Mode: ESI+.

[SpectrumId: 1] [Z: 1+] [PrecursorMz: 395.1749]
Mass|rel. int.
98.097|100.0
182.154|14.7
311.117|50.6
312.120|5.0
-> Small ions: 98.097 C6H12N+. Formula: undetermined. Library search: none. Retention 3.4 min.

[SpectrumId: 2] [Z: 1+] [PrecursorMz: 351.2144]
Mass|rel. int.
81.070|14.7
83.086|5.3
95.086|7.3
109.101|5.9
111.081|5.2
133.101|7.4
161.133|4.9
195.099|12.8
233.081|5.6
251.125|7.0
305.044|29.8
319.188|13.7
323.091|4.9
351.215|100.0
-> Small ions: 111.081 C7H11O+, 109.101 C8H13+, 95.086 C7H11+, 83.086 C6H11+, 81.070 C6H9+. Formula: undetermined. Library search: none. Retention 3.4 min.

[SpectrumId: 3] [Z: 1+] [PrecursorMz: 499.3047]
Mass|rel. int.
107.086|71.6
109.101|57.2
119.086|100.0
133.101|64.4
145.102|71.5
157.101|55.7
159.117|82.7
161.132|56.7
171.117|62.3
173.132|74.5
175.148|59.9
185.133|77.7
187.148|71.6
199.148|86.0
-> Small ions: 173.132 C13H17+, 171.117 C13H15+, 157.101 C12H13+, 119.086 C9H11+, 109.101 C8H13+, 107.086 C8H11+. Formula: undetermined. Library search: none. Retention 3.4 min.

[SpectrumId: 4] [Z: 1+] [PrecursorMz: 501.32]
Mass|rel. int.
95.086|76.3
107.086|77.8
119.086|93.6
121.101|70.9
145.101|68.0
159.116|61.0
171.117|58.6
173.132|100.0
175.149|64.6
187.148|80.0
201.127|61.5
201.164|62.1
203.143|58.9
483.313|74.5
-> Small ions: 173.132 C13H17+, 171.117 C13H15+, 119.086 C9H11+, 107.086 C8H11+, 95.086 C7H11+. Formula: undetermined. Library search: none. Retention 3.4 min.

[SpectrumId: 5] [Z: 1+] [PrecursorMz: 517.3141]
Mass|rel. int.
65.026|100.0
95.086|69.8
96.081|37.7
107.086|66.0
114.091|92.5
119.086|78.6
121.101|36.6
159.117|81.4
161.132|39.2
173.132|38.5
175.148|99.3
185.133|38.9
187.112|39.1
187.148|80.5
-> Small ions: 173.132 C13H17+, 119.086 C9H11+, 107.086 C8H11+, 96.081 C6H10N+, 95.086 C7H11+. Formula: undetermined. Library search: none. Retention 3.4 min.

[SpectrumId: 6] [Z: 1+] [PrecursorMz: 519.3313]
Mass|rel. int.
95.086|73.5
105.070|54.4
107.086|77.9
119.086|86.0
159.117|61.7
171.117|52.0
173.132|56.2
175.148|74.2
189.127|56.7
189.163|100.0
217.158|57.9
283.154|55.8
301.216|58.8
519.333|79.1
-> Small ions: 173.132 C13H17+, 171.117 C13H15+, 119.086 C9H11+, 107.086 C8H11+, 105.070 C8H9+, 95.086 C7H11+. Formula: undetermined. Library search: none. Retention 3.4 min.

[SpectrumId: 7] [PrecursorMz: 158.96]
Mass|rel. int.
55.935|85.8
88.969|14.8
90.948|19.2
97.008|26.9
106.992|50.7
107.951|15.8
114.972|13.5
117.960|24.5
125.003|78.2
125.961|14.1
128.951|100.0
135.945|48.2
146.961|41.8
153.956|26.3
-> Likely inorganic or metal-containing ion. Retention 3.4 min.

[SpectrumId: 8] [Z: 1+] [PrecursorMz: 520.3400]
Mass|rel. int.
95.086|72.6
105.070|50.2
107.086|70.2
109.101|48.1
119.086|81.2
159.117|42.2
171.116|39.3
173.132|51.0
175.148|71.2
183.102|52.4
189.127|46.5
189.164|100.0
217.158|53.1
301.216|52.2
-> Small ions: 173.132 C13H17+, 171.116 C13H15+, 119.086 C9H11+, 109.101 C8H13+, 107.086 C8H11+, 105.070 C8H9+, 95.086 C7H11+. Formula: undetermined. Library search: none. Retention 3.4 min.

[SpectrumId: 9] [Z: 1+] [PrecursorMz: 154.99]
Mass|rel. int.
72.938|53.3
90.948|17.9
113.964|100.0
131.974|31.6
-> Likely inorganic or metal-containing ion. Retention 3.5 min.

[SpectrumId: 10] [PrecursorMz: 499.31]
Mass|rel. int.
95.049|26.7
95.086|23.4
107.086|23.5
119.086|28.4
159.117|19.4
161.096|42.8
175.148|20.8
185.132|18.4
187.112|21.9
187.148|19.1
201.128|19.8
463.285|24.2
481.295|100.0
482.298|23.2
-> Small ions: 119.086 C9H11+, 107.086 C8H11+, 95.086 C7H11+, 95.049 C6H7O+. Formula: undetermined. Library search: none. Retention 3.5 min.

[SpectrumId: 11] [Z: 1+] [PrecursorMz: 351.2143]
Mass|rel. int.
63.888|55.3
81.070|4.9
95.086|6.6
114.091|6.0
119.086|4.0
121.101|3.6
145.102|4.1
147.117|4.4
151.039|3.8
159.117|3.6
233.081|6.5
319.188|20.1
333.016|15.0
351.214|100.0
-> Small ions: 119.086 C9H11+, 95.086 C7H11+, 81.070 C6H9+. Formula: undetermined. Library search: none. Retention 3.5 min.

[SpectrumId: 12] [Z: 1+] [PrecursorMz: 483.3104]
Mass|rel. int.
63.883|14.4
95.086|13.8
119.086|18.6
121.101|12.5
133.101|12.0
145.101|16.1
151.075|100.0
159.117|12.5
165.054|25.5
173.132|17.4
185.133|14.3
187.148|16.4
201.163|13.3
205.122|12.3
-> Small ions: 173.132 C13H17+, 119.086 C9H11+, 95.086 C7H11+. Formula: undetermined. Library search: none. Retention 3.5 min.

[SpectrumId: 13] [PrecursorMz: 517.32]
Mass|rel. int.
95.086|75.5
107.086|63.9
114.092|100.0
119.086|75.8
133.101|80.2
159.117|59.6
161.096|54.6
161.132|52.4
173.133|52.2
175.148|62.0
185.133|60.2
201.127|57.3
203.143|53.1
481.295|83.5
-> Small ions: 173.133 C13H17+, 119.086 C9H11+, 107.086 C8H11+, 95.086 C7H11+. Formula: undetermined. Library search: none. Retention 3.5 min.

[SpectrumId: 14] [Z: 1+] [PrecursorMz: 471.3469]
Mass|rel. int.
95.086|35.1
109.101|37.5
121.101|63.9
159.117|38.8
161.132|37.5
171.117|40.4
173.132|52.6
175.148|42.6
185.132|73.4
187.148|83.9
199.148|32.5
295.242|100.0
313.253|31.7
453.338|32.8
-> Small ions: 173.132 C13H17+, 171.117 C13H15+, 109.101 C8H13+, 95.086 C7H11+. Formula: undetermined. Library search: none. Retention 3.5 min.

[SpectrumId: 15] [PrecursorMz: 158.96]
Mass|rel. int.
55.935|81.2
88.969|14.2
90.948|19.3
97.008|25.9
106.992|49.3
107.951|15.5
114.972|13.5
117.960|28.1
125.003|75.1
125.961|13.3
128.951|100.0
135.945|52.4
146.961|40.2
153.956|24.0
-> Likely inorganic or metal-containing ion. Retention 3.5 min.

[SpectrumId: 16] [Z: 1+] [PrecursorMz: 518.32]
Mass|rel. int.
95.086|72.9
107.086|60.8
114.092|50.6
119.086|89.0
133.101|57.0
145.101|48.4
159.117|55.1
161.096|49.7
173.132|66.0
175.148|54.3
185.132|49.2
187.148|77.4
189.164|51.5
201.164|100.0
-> Small ions: 173.132 C13H17+, 119.086 C9H11+, 114.092 C6H12NO+, 107.086 C8H11+, 95.086 C7H11+. Formula: undetermined. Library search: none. Retention 3.5 min.

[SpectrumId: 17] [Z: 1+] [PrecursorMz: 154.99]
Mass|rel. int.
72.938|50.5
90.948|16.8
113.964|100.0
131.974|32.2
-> Likely inorganic or metal-containing ion. Retention 3.5 min.

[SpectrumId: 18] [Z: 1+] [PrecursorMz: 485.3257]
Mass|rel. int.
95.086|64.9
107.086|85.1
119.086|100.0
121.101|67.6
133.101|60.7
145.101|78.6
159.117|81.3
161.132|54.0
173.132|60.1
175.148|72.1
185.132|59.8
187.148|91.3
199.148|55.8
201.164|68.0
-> Small ions: 173.132 C13H17+, 119.086 C9H11+, 107.086 C8H11+, 95.086 C7H11+. Formula: undetermined. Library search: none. Retention 3.5 min.

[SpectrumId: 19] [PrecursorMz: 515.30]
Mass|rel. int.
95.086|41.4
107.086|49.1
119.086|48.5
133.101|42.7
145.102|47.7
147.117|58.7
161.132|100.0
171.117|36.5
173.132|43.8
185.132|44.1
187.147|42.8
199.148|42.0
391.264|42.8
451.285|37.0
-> Small ions: 171.117 C13H15+, 119.086 C9H11+, 107.086 C8H11+, 95.086 C7H11+. Formula: undetermined. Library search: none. Retention 3.5 min.

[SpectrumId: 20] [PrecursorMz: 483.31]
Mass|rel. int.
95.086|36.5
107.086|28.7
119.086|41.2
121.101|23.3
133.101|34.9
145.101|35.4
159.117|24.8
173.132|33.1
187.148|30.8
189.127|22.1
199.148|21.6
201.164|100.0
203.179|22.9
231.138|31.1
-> Small ions: 173.132 C13H17+, 119.086 C9H11+, 107.086 C8H11+, 95.086 C7H11+. Formula: undetermined. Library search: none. Retention 3.5 min.

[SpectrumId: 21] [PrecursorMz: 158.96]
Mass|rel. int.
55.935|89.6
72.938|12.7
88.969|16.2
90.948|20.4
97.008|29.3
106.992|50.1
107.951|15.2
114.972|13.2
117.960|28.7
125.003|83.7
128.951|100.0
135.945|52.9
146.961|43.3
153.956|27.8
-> Likely inorganic or metal-containing ion. Retention 3.5 min.

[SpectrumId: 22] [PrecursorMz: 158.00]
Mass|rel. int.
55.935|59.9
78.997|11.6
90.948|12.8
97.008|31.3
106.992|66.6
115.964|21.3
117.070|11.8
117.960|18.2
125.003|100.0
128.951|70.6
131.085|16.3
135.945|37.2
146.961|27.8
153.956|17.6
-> Likely inorganic or metal-containing ion. Retention 3.6 min.

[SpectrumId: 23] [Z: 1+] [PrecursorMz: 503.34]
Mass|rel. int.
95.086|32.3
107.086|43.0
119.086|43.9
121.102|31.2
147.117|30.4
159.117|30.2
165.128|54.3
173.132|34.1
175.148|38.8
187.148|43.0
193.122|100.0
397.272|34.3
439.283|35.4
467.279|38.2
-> Small ions: 173.132 C13H17+, 119.086 C9H11+, 107.086 C8H11+, 95.086 C7H11+. Formula: undetermined. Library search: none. Retention 3.6 min.

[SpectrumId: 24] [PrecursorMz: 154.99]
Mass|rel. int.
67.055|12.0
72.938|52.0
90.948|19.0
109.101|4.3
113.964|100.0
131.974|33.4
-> Likely inorganic or metal-containing ion. Retention 3.6 min.

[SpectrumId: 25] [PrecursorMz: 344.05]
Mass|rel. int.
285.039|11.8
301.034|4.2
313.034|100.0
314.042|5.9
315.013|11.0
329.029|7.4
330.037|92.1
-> Formula: undetermined. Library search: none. Retention 3.6 min.

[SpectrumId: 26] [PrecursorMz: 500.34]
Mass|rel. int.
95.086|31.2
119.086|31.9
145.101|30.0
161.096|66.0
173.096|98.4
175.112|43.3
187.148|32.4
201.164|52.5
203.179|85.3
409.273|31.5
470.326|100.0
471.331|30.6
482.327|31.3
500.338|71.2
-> Small ions: 119.086 C9H11+, 95.086 C7H11+. Formula: undetermined. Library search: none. Retention 3.6 min.

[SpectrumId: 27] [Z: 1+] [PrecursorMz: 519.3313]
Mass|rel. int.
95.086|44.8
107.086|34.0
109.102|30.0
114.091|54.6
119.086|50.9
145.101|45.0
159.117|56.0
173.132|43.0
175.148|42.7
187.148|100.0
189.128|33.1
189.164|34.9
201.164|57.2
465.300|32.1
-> Small ions: 173.132 C13H17+, 119.086 C9H11+, 109.102 C8H13+, 107.086 C8H11+, 95.086 C7H11+. Formula: undetermined. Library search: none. Retention 3.6 min.

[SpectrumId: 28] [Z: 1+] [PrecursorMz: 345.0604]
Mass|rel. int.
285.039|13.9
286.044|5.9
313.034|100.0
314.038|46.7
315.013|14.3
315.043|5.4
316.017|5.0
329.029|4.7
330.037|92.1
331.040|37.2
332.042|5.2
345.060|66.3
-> Formula: undetermined. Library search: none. Retention 3.6 min.

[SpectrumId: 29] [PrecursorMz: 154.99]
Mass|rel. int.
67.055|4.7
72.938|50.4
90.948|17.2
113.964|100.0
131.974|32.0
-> Likely inorganic or metal-containing ion. Retention 3.6 min.

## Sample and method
Source: Euphorbiaceae
MS platform: Q-Exactive Plus
Preparation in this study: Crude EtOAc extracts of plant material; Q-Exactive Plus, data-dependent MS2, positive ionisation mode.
Extract: ethyl acetate
Method: Q-Exactive Plus, ddMS2, positive mode
Setting: New Caledonia
Material: plant crude extract
Title: New Caledonian Euphorbiaceae part1
